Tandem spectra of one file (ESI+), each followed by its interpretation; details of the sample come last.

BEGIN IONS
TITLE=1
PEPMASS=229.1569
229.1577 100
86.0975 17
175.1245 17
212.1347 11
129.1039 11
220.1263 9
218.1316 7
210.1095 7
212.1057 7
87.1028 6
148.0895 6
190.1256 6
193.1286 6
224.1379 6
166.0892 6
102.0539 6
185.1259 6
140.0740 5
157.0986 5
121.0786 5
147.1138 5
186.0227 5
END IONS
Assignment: Best ion formula, uncertain: C11H21N2O3+. This scan alone may not settle the call. RT 1.5 min.

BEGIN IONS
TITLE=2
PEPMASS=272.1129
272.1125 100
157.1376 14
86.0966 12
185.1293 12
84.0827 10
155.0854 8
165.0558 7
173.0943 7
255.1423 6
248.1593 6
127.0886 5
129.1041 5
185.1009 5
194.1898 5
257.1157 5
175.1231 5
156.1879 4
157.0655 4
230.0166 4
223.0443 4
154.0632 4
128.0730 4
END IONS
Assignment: Ion formula C10H19NNaO6+; adduct and structure open. This ion alone may not settle the call. RT 1.5 min.

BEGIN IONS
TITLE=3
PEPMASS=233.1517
233.1525 100 precursor
132.1039 16 C6H14NO2+ loss of C4H7NO2
187.1452 13 C9H19N2O2+ loss of CH2O2
215.1418 9 C10H19N2O3+ loss of H2O
86.0951 7 C5H12N+ loss of C5H9NO4
130.0863 4 C6H12NO2+ loss of C4H9NO2
84.0432 3 C4H6NO+ loss of C6H15NO3
147.1147 3 C6H15N2O2+ loss of C4H6O2
129.1018 2 C6H13N2O+ loss of C4H8O3
223.0379 2
226.1349 2
188.0756 2
185.1254 2
220.0622 2
175.0931 2
216.1087 2
144.1171 2
149.0207 2
101.0626 2
132.9610 2
173.1351 1
196.0666 1
END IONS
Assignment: Ion C10H21N2O4+, likely [M+H]+ of C10H20N2O4; structure open. Class: Carboxylic acids and derivatives. RT 1.5 min.

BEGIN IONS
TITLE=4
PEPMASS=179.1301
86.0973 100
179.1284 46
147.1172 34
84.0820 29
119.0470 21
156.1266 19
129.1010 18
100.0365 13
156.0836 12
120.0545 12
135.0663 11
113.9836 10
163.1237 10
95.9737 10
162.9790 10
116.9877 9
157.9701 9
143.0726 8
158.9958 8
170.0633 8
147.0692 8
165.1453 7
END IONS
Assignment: Small ions: 86.0973 C5H12N+, 84.0820 C5H10N+. Possible markers: 86.0973 (leucine or isoleucine immonium), 84.0820 (lysine or pipecolate immonium). No confident formula. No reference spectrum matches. RT 1.5 min.

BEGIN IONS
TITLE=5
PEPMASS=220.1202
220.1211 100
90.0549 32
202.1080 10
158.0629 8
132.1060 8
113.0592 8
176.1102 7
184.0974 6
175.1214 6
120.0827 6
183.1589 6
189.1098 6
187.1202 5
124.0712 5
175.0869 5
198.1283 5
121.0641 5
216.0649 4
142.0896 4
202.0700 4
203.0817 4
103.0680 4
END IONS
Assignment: Best ion formula, uncertain: C9H18NO5+. RT 1.5 min.

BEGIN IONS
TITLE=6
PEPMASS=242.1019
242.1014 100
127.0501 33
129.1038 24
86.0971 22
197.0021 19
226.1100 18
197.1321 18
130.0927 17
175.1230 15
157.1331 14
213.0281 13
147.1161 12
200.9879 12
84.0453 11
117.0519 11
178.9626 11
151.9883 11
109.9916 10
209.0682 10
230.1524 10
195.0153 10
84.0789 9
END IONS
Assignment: Best ion formula, uncertain: C11H16NO5+. This scan alone may not settle the call. Much of the strong signal is not assigned to this ion. RT 1.4 min.

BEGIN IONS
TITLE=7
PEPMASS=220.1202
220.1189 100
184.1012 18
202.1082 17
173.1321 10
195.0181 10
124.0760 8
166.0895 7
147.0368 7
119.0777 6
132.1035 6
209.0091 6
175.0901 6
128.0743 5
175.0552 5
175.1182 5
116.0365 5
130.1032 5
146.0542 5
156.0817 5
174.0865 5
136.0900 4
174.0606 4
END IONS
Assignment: Ion formula C9H18NO5+; adduct and structure open. This scan alone may not settle the call. RT 1.4 min.

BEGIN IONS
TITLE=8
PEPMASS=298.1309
280.1200 100 C14H18NO5+ loss of H2O
262.1101 44 C14H16NO4+ loss of 2 H2O
234.1152 40 C13H16NO3+ loss of CH2O2 + H2O
120.0812 33 C8H10N+ loss of C6H10O6
131.0559 19
220.0984 13 C12H14NO3+ loss of C2H6O3
298.1334 12
130.0659 9 C9H8N+ loss of C5H12O6
280.0786 9
263.1108 9
281.1248 9
136.0759 9 C8H10NO+ loss of C6H10O5
174.0904 8 C11H12NO+ loss of C3H8O5
296.1665 8
148.0651 7
261.0947 7
198.0862 7
207.0913 6
288.1418 6
112.0399 6 C5H6NO2+ loss of C9H14O4
129.1029 6
159.0838 6
END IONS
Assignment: Ion C14H20NO6+, likely [M+H]+ of C14H19NO6; structure open. RT 1.5 min.

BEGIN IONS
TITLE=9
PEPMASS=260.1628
243.1390 100
132.1042 45 C6H14NO2+ loss of C5H8N2O2
197.1300 22 C10H17N2O2+ loss of CH5NO2
242.1522 22 C11H20N3O3+ loss of H2O
86.0954 20 C5H12N+ loss of C6H10N2O4
196.1440 19 C10H18N3O+ loss of CH2O2 + H2O
143.1184 17 C7H15N2O+ loss of C4H7NO3
260.1609 17 precursor
187.1441 13 C9H19N2O2+ loss of C2H3NO2
84.0440 13 C4H6NO+ loss of C7H16N2O3
185.1362 10
84.0814 9 C5H10N+ loss of C6H12N2O4
215.1479 8
244.1407 8
225.1252 7 C11H17N2O3+ loss of H2O + NH3
223.0484 7
225.0756 6
129.0669 6 C5H9N2O2+ loss of C6H13NO2
195.0161 6
201.1268 6
253.1329 6
175.1117 5
END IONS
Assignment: Best ion formula, uncertain: C11H22N3O4+. RT 1.5 min.
Ranked candidates: 0.09 CC(C)CC(NC(=O)CCC(N)C(N)=O)C(=O)O as [M+H]+ (in silico); 0.07 Pyroglutamylleucine, CC(C)CC(NC(=O)C1CCC(=O)N1)C(=O)O as [M+NH4]+; 0.84 not listed

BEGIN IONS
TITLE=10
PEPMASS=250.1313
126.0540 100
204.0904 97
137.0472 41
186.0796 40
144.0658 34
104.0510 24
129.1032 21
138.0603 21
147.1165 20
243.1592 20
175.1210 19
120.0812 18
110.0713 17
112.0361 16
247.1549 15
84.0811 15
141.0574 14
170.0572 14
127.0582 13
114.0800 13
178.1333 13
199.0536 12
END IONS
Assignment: Ion formula C10H20NO6+; adduct and structure open. This scan alone may not settle the call. RT 1.5 min.

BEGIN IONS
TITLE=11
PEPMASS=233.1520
233.1535 100
132.1021 18 C6H14NO2+ loss of C4H7NO2
215.1396 17 C10H19N2O3+ loss of H2O
86.0958 14 C5H12N+ loss of C5H9NO4
187.1458 8 C9H19N2O2+ loss of CH2O2
188.1511 7
147.1159 6
190.0488 5
101.1118 4
120.0820 4 C8H10N+ loss of C2H11NO4
84.0461 3 C4H6NO+ loss of C6H15NO3
169.1337 3 C9H17N2O+ loss of CH2O2 + H2O
220.8107 3
193.0417 3
166.0969 3
151.9771 3
164.1207 3
129.0986 3
130.0883 3 C6H12NO2+ loss of C4H9NO2
205.1348 2
104.0524 2
199.1235 2
END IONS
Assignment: Best ion formula, uncertain: C10H21N2O4+. Class: Carboxylic acids and derivatives. RT 1.5 min.
Ranked candidates for C10H20N2O4 [M+H]+: 0.11 2-[(3-amino-2-hydroxybutanoyl)amino]-4-methylpentanoic acid, CC(C)CC(NC(=O)C(O)C(C)N)C(=O)O; 0.03 2-[2-(hydroxyamino)butanoylamino]-4-methylpentanoic acid, CCC(NO)C(=O)NC(CC(C)C)C(=O)O; 0.86 not listed

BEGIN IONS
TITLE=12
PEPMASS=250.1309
204.0882 100 C8H14NO5+ loss of C2H6O
126.0561 55 C6H8NO2+ loss of C4H12O4
186.0793 33
250.1279 24 precursor
104.0544 16
144.0684 12
138.0542 11 C7H8NO2+ loss of C3H12O4
86.0967 11 C5H12N+ loss of C5H8O6
168.0650 11 C8H10NO3+ loss of C2H10O3
84.0443 9 C4H6NO+ loss of C6H14O5
187.0845 8
129.1059 8
205.0947 7
84.0825 7 C5H10N+ loss of C5H10O6
150.0655 5
110.0712 5
147.1201 4
246.1695 4
175.1255 4
120.0826 4 C8H10N+ loss of C2H10O6
130.0801 4
96.0431 4
END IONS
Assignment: Tentatively CCOC1OC(CO)C(O)C(O)C1NC(C)=O (C10H19NO6, [M+H]+). Class: Organooxygen compounds. RT 1.5 min.
Ranked candidates for C10H19NO6 [M+H]+: 0.59 CCOC1OC(CO)C(O)C(O)C1NC(C)=O; 0.41 not listed

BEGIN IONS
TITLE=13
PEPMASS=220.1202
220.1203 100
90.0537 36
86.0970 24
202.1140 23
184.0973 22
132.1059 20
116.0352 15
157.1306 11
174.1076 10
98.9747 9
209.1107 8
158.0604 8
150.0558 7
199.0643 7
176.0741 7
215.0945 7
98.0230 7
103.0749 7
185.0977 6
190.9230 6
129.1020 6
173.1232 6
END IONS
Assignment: Ion C9H18NO5+, likely [M+H]+ of C9H17NO5; structure open. RT 1.5 min.

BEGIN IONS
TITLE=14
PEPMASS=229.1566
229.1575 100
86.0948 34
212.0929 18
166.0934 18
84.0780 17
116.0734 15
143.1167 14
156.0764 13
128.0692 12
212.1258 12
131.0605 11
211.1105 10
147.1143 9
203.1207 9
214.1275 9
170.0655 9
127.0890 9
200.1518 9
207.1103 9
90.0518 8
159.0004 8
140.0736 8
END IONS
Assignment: Ion formula C11H21N2O3+; adduct and structure open. This scan alone may not settle the call. RT 1.5 min.

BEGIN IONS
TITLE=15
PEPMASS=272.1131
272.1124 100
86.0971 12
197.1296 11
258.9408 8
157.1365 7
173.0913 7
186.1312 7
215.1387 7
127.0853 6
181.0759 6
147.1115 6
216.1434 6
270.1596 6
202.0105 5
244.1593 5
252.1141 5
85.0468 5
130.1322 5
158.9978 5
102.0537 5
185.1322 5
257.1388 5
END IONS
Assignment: Best ion formula, uncertain: C10H19NNaO6+. This ion alone may not settle the call. RT 1.5 min.

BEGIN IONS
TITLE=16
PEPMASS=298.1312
280.1194 100 C14H18NO5+ loss of H2O
234.1154 35 C13H16NO3+ loss of CH2O2 + H2O
281.1261 25
120.0829 20 C8H10N+ loss of C6H10O6
262.1100 17 C14H16NO4+ loss of 2 H2O
132.0814 15 C9H10N+ loss of C5H10O6
187.1096 15
298.1295 12 precursor
131.0583 10
288.1637 10
136.0762 9 C8H10NO+ loss of C6H10O5
289.1611 9
235.1169 8
282.1218 8
252.1355 8
84.0787 7
129.1049 6
121.0855 6
198.8732 6
178.0853 6 C10H12NO2+ loss of C4H8O4
206.1474 6
209.1315 6
END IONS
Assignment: Best ion formula, uncertain: C14H20NO6+. RT 1.5 min.
Ranked candidates for C14H19NO6 [M+H]+: 0.14 COc1ccc(C=NC2C(O)OC(CO)C(O)C2O)cc1; 0.86 not listed

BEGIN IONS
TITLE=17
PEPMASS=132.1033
132.1035 100 precursor
86.0968 71 C5H12N+ loss of CH2O2
97.0148 10
113.9667 8
115.0560 6
84.9586 6
106.0270 6
129.0377 5
END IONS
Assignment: Ion C6H14NO2+, likely [M+H]+ of C6H13NO2; structure open. Class: Carboxylic acids and derivatives. This scan alone may not settle the call. RT 1.5 min.
Ranked candidates for C6H13NO2 [M+H]+: 0.41 Leucine, CC(C)CC(N)C(=O)O; 0.09 Isoleucine, CCC(C)C(N)C(=O)O; 0.50 not listed

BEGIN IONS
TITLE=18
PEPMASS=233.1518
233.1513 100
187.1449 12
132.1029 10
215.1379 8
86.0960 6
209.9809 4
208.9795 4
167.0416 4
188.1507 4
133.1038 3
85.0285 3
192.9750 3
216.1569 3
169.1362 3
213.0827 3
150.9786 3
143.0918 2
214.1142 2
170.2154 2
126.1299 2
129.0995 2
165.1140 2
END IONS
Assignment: Ion formula C10H21N2O4+; adduct and structure open. This scan alone may not settle the call. RT 1.4 min.

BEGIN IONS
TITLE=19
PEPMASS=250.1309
204.0898 100 C8H14NO5+ loss of C2H6O
126.0555 83 C6H8NO2+ loss of C4H12O4
186.0779 57 C8H12NO4+ loss of C2H8O2
250.1280 41 precursor
144.0686 34
104.0547 24
138.0552 21 C7H8NO2+ loss of C3H12O4
205.0924 20
187.0791 17
203.1176 13
138.0942 13
184.0963 12 C9H14NO3+ loss of CH6O3
137.0482 12
243.1554 11
169.1314 11
130.0998 10
235.1226 10
80.0489 9 C5H6N+ loss of C5H14O6
206.1188 9
223.1530 9
207.0925 9
232.0602 9
END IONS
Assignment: Tentatively CCOC1OC(CO)C(O)C(O)C1NC(C)=O (C10H19NO6, [M+H]+). Class: Organooxygen compounds. This scan alone may not settle the call. RT 1.5 min.
Ranked candidates for C10H19NO6 [M+H]+: 0.61 CCOC1OC(CO)C(O)C(O)C1NC(C)=O; 0.03 COC1OC(CO)C(O)C(OC)C1NC(C)=O; 0.36 not listed

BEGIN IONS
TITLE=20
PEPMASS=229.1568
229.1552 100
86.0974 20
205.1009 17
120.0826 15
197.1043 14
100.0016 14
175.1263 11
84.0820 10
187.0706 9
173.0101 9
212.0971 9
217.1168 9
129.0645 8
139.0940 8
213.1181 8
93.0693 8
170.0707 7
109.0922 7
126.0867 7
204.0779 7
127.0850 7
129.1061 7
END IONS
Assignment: Ion formula C11H21N2O3+; adduct and structure open. This scan alone may not settle the call. RT 1.5 min.

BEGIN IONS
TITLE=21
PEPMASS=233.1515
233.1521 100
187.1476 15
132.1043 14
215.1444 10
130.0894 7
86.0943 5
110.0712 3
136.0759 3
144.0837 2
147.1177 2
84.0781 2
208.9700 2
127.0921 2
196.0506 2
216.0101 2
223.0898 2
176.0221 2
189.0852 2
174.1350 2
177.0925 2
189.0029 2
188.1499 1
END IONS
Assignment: Best ion formula, uncertain: C10H21N2O4+. RT 1.5 min.

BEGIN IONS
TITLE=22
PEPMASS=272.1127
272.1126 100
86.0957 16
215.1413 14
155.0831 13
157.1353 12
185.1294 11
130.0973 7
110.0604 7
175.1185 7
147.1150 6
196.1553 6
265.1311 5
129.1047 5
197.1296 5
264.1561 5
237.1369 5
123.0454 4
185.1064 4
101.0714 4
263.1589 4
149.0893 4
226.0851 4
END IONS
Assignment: Ion formula C10H19NNaO6+; adduct and structure open. This ion alone may not settle the call. RT 1.5 min.

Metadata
Sample origin: Mus musculus
Acquired on: maXis
Study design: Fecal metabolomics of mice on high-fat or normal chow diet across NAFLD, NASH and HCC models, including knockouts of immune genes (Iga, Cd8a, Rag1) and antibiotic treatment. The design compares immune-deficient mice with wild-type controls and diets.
Sample: health: obese, CD8KO; genotype: Cd8a knockout; time: 11 months; antibiotics: none; treatment: high-fat diet; method: reverse phase C18, ESI positive, maXis Impact HD; strain: C57Bl/6; extract: ethanol-water (9:1); material: feces
Title: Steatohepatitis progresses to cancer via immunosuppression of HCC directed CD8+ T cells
